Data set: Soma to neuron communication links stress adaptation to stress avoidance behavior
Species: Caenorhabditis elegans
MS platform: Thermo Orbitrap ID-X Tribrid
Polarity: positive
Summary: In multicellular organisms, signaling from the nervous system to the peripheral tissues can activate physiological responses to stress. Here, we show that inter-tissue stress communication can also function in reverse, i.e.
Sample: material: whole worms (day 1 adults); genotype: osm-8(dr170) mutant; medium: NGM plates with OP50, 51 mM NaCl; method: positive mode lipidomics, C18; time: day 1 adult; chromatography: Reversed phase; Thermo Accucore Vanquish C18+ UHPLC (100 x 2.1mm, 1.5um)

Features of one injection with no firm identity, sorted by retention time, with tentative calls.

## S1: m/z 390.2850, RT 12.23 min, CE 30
{57.070, 12} C4H9+
{59.061, 6}
{63.979, 6}
{71.086, 20} C5H11+
{88.112, 20} C5H14N+
{149.023, 100} C8H5O3+
{167.035, 13}
{169.085, 5}
{239.074, 7}
Interpretation: Ion formula probably C20H40NO6+. This ion alone may not settle the call. Confidence 0.81. The spectrum may be mixed.

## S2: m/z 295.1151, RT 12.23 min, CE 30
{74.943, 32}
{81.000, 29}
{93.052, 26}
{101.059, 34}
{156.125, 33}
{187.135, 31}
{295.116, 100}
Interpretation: Composition C13H20NaO6+; not identified further. This ion alone may not settle the call. The spectrum may be mixed.

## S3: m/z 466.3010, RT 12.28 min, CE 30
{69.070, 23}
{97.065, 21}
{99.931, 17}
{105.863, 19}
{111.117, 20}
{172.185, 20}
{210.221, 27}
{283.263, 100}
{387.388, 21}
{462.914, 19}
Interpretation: Formula candidates: C22H44NO9+ 0.70. If C22H44NO9+: fragment formulas: 283.263 C18H35O2+, 210.221 C14H28N+, 111.117 C8H15+, 97.065 C6H9O+, 69.070 C5H9+. The spectrum may be mixed.

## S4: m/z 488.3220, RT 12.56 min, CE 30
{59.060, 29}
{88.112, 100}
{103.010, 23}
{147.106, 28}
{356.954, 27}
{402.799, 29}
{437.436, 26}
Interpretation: By mass alone: 88.112 C5H14N+, 59.060 C2H7N2+. The spectrum may be mixed.

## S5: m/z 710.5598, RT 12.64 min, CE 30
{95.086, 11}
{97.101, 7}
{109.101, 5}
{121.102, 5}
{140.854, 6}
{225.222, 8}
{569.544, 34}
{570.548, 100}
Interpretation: By mass alone: 109.101 C8H13+, 97.101 C7H13+, 95.086 C7H11+.

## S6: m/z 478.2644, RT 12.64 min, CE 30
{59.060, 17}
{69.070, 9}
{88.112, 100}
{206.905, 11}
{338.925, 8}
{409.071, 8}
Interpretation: By mass alone: 88.112 C5H14N+, 59.060 C2H7N2+. The spectrum may be mixed.

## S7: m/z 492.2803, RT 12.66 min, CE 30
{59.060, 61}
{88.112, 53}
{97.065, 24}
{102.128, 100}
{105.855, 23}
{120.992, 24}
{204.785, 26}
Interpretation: By mass alone: 102.128 C6H16N+, 97.065 C6H9O+, 88.112 C5H14N+, 59.060 C2H7N2+. The spectrum may be mixed.

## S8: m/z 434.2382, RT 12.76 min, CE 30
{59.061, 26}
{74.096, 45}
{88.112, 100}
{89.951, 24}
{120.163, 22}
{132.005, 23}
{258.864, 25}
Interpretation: By mass alone: 88.112 C5H14N+, 74.096 C4H12N+, 59.061 C2H7N2+. The spectrum may be mixed.

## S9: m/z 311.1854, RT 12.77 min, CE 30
{52.192, 82}
{123.117, 100} C9H15+
Interpretation: Ion formula probably C17H27O5+. This ion alone may not settle the call. Confidence 0.69. The spectrum may be mixed.

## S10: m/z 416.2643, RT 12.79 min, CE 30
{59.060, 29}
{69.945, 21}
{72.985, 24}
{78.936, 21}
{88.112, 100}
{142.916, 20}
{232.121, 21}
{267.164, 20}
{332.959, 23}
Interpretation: By mass alone: 88.112 C5H14N+, 59.060 C2H7N2+. The spectrum may be mixed.

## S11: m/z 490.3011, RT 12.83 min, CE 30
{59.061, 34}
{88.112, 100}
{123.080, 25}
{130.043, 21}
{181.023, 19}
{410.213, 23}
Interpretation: By mass alone: 123.080 C8H11O+, 88.112 C5H14N+, 59.061 C2H7N2+. The spectrum may be mixed.

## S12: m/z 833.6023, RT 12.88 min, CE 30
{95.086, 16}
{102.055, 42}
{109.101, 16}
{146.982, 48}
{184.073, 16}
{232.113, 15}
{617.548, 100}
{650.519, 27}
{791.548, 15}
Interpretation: By mass alone: 109.101 C8H13+, 102.055 C4H8NO2+, 95.086 C7H11+.

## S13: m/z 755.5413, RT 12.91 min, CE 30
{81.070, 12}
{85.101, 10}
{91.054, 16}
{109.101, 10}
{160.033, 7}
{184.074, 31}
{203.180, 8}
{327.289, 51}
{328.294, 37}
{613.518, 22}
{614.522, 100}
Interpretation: Composition C42H77NO8P+; not identified further. The selected precursor is its M+1 isotope peak. Confidence 0.97.

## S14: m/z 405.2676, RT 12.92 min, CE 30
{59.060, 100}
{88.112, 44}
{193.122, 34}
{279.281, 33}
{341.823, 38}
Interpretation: Ion formula probably C20H38NO7+. The selected precursor is its M+1 isotope peak. The spectrum may be mixed.

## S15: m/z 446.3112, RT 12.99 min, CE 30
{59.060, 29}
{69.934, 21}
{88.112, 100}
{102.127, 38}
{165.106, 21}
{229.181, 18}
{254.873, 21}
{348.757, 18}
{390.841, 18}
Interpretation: By mass alone: 102.127 C6H16N+, 88.112 C5H14N+, 59.060 C2H7N2+. The spectrum may be mixed.

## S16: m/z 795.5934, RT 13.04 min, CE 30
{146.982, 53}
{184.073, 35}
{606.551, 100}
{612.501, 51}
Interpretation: Ion formula probably C42H85NO10P+. The selected precursor is its M+1 isotope peak.
